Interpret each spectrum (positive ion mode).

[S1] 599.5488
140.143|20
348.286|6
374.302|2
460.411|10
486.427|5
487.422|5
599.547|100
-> Likely formula C35H66N8 ([M+H]+, ion C35H67N8+). (p = 0.88). Retention 2.1 min.
Ranked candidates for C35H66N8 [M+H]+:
- CC(C)(C)CC(C)(C)Nc1nc2nc(n1)N(C1CC(C)(C)NC(C)(C)C1)CCCCCCN2C1CC(C)(C)NC(C)(C)C1, p=0.25
- Cc1nc(NC2CCCCC2)nc(N(CCCCCCN(C)C2CC(C)(C)NC(C)(C)C2)C2CC(C)(C)NC(C)(C)C2)n1, p=0.06
- something else, p=0.69
Peak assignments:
- m/z 140.143 C9H18N+
- m/z 348.286 C18H34N7+
- m/z 374.302 C20H36N7+
- m/z 460.411 C26H50N7+
- m/z 486.427 C28H52N7+
- m/z 487.422 C27H51N8+
- m/z 599.547 precursor

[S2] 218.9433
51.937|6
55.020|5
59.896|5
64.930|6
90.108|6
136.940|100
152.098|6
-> Likely salt cluster ion: C4H6O4NaK2+. A better scan would help confirm this. (p = 0.92). Retention 5.8 min.

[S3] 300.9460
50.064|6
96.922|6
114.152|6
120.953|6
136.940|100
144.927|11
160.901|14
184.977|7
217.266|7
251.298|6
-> Likely salt cluster ion: C6H9O6Na2K2+. A better scan would help confirm this. (p = 0.94). Retention 5.5 min.

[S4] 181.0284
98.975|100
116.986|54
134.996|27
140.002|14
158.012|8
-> Likely calcium adduct ion: CaC6H9N2O2+. (p = 0.89). Retention 4.3 min.

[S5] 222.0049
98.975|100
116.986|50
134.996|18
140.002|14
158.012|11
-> Likely calcium adduct ion: CaC6H9NO4Na+. (p = 0.94). Retention 5.0 min.

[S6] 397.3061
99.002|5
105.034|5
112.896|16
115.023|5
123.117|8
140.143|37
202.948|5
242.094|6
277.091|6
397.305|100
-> Likely bis(2,2,6,6-tetramethylpiperidin-4-yl) butanedioate, CC1(C)CC(OC(=O)CCC(=O)OC2CC(C)(C)NC(C)(C)C2)CC(C)(C)N1 (C22H40N2O4, [M+H]+). (p = 0.70). Retention 3.3 min.
Ranked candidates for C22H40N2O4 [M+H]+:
- bis(2,2,6,6-tetramethylpiperidin-4-yl) butanedioate, CC1(C)CC(OC(=O)CCC(=O)OC2CC(C)(C)NC(C)(C)C2)CC(C)(C)N1, p=0.70
- something else, p=0.30
Peak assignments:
- m/z 105.034 C7H5O+
- m/z 123.117 C9H15+
- m/z 140.143 C9H18N+ (piece *C1CC(C)(C)NC(C)(C)C1)
- m/z 397.305 precursor

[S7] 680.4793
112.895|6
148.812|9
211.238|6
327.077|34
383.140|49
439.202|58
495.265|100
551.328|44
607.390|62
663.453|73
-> Likely Tris(2,4-di-tert-butylphenyl)phosphate, CC(C)(C)c1ccc(OP(=O)(Oc2ccc(C(C)(C)C)cc2C(C)(C)C)Oc2ccc(C(C)(C)C)cc2C(C)(C)C)c(C(C)(C)C)c1 (C42H63O4P, [M+NH4]+). Class: Organic phosphoric acids and derivatives. (p = 0.82). Retention 1.4 min.
Ranked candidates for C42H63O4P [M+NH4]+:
- Tris(2,4-di-tert-butylphenyl)phosphate, CC(C)(C)c1ccc(OP(=O)(Oc2ccc(C(C)(C)C)cc2C(C)(C)C)Oc2ccc(C(C)(C)C)cc2C(C)(C)C)c(C(C)(C)C)c1, p=0.82
- something else, p=0.18
Peak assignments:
- m/z 327.077 C18H16O4P+
- m/z 383.140 C22H24O4P+
- m/z 439.202 C26H32O4P+
- m/z 495.265 C30H40O4P+
- m/z 551.328 C34H48O4P+
- m/z 607.390 C38H56O4P+ (C4H11N lost)
- m/z 663.453 C42H64O4P+ (NH3 lost)

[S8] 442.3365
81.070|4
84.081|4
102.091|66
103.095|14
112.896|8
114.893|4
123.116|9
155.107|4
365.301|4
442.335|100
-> Small ions: 155.107 C9H15O2+, 123.116 C9H15+, 84.081 C5H10N+, 81.070 C6H9+. Ranked ion formulas (unconfirmed): C25H48NO3S+, score 0.22. Retention 1.2 min.

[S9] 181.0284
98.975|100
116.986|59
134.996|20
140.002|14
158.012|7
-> Likely calcium adduct ion: CaC6H9N2O2+. (p = 0.89). Retention 4.0 min.

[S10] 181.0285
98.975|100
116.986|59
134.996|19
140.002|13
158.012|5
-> Likely calcium adduct ion: CaC6H9N2O2+. (p = 0.89). Retention 5.6 min.

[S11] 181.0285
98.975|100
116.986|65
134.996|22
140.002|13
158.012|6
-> Likely calcium adduct ion: CaC6H9N2O2+. (p = 0.89). Retention 5.0 min.

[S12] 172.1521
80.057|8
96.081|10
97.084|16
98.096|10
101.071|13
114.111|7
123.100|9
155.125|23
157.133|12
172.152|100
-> Best ion formula, uncertain: C9H19N2O+. The selected precursor is its M+1 isotope peak. Retention 1.5 min.

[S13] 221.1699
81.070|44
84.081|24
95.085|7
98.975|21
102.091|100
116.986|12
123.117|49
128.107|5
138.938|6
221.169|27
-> Ranked ion formulas (unconfirmed): C10H25N2OS+, score 0.11. Retention 1.2 min.

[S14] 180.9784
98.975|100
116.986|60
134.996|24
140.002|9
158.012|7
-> Likely inorganic or metal-containing ion. (p = 0.80). Retention 4.7 min.

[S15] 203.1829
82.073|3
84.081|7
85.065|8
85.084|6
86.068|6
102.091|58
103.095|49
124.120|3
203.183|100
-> Best ion formula, uncertain: C11H24NO2+. The selected precursor is its M+1 isotope peak. (p = 0.73). Retention 1.4 min.

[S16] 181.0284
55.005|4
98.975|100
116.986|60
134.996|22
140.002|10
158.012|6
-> Likely calcium adduct ion: CaC6H9N2O2+. (p = 0.89). Retention 2.3 min.

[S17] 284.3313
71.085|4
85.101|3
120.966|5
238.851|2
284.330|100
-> Best ion formula, uncertain: C19H42N+. Retention 1.3 min.

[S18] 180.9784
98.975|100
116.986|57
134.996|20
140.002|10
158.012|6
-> Likely inorganic or metal-containing ion. (p = 0.80). Retention 5.5 min.

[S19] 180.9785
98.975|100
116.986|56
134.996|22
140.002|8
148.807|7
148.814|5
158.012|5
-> Likely inorganic or metal-containing ion. (p = 0.80). Retention 3.7 min.

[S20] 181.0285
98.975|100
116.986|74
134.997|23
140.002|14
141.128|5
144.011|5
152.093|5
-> Likely calcium adduct ion: CaC6H9N2O2+. (p = 0.89). Retention 2.0 min.

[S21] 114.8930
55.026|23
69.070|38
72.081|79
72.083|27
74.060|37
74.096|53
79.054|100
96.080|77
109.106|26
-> Unknown. Retention 1.6 min.

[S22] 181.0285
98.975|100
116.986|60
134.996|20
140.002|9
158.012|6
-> Likely calcium adduct ion: CaC6H9N2O2+. (p = 0.89). Retention 3.1 min.

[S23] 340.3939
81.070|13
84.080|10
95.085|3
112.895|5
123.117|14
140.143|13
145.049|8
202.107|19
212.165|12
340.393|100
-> Small ions: 140.143 C9H18N+, 123.117 C9H15+, 95.085 C7H11+, 84.080 C5H10N+, 81.070 C6H9+. Commonly read as 84.080 (lysine or pipecolate immonium), though other structures fit. Retention 1.8 min.

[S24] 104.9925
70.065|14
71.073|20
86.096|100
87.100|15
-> Unknown. Retention 2.9 min.

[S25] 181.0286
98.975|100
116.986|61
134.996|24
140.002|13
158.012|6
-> Likely calcium adduct ion: CaC6H9N2O2+. (p = 0.89). Retention 1.2 min.

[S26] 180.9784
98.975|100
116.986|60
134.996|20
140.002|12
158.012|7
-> Likely inorganic or metal-containing ion. (p = 0.80). Retention 4.0 min.

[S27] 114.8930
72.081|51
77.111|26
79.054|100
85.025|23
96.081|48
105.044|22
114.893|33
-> Unassigned. Retention 2.2 min.

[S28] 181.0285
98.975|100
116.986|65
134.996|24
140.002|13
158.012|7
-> Likely calcium adduct ion: CaC6H9N2O2+. (p = 0.89). Retention 2.8 min.

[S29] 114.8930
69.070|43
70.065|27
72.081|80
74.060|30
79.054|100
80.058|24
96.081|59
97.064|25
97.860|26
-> No confident match or formula. Retention 5.7 min.

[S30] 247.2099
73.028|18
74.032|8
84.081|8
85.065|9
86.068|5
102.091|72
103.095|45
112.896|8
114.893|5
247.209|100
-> Best ion formula, uncertain: C13H28NO3+. The selected precursor is its M+1 isotope peak. (p = 0.75). Retention 1.2 min.

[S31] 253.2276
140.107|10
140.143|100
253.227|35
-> Best ion formula, uncertain: C15H29N2O+. (p = 0.57). Retention 1.7 min.
Ranked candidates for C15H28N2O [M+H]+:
- CC1CN(C2CC(C)(C)NC(C)(C)C2)CCC1=O, p=0.20
- something else, p=0.80
Peak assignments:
- m/z 140.107 C8H14NO+
- m/z 140.143 C9H18N+
- m/z 253.227 precursor

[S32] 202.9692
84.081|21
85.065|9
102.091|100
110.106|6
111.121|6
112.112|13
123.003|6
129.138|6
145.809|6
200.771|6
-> Unknown. Retention 1.3 min.

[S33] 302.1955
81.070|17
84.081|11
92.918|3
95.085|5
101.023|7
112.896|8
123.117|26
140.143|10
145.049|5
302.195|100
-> Likely formula C15H27NO5 ([M+H]+, ion C15H28NO5+). Class: Fatty Acyls. A better scan would help confirm this. (p = 0.77). Retention 1.5 min.
Ranked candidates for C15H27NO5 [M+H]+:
- CC1(C)CC(OC(=O)CCC(=O)OCCO)CC(C)(C)N1, p=0.38
- something else, p=0.62
Peak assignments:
- m/z 81.070 C6H9+
- m/z 84.081 C5H10N+
- m/z 95.085 C7H11+
- m/z 101.023 C4H5O3+
- m/z 123.117 C9H15+
- m/z 140.143 C9H18N+
- m/z 145.049 C6H9O4+
- m/z 302.195 precursor

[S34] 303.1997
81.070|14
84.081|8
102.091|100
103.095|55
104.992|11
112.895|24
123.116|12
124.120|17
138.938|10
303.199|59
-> Best ion formula, uncertain: C15H28NO5+. The selected precursor is its M+1 isotope peak. (p = 0.50). Retention 1.2 min.

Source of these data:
MS platform: Thermo Fusion
Sample: run type: standard; method: positive ion mode; material: metabolite standards
Project: THSTI Mass Spectral Library for Metabolomics
Accession: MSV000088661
